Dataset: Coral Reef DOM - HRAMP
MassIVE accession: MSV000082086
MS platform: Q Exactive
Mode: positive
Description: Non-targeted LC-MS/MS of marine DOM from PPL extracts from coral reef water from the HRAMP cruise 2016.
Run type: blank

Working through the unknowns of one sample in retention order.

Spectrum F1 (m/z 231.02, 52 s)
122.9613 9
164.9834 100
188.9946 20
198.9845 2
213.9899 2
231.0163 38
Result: Likely inorganic or metal-containing ion. (p = 0.80)

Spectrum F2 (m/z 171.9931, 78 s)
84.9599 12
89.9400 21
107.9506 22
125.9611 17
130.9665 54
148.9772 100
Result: Likely inorganic or metal-containing ion. (p = 0.80)

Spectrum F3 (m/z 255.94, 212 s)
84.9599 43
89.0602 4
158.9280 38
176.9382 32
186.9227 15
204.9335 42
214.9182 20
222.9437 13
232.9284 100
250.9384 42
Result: Likely inorganic or metal-containing ion. (p = 0.80)

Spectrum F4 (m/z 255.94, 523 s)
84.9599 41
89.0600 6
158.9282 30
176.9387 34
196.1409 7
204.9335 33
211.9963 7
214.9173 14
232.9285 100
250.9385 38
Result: Likely inorganic or metal-containing ion. (p = 0.80)

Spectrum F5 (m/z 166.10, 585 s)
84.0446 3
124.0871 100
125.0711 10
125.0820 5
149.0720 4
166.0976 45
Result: Unassigned.

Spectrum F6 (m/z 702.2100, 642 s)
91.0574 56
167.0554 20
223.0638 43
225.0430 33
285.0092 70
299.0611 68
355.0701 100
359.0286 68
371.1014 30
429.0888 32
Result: Likely siloxane background ion. (p = 0.95)

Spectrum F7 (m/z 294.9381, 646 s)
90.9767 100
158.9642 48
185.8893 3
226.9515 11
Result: Likely inorganic or metal-containing ion. (p = 0.80)

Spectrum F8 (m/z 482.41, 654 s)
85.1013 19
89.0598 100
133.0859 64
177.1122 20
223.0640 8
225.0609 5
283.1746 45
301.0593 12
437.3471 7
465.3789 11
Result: Unassigned.

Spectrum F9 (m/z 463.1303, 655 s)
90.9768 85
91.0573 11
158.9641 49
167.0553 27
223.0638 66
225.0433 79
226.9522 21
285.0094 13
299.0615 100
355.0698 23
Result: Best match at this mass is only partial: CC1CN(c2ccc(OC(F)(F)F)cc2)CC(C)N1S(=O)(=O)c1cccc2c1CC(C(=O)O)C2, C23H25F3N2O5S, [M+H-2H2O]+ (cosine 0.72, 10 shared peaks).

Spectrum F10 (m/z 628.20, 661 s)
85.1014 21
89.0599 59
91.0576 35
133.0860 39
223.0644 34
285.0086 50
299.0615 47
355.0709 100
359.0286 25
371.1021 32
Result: Likely siloxane background ion. (p = 0.95)

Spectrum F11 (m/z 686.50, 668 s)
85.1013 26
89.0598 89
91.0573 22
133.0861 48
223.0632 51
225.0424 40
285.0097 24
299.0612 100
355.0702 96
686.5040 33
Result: No confident match or formula.

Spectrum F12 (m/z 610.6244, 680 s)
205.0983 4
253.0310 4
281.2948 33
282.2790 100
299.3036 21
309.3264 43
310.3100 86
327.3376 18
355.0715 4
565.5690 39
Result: Not annotated.

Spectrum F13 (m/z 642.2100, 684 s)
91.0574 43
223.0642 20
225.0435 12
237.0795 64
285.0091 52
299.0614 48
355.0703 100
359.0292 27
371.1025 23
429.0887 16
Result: Likely siloxane background ion. (p = 0.95)

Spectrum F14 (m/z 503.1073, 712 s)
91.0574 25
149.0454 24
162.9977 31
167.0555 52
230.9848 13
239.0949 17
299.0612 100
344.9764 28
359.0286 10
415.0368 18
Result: Likely siloxane background ion. (p = 0.95)

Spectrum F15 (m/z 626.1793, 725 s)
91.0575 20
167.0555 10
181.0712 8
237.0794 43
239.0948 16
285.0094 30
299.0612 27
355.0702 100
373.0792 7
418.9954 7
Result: Likely siloxane background ion. (p = 0.95)
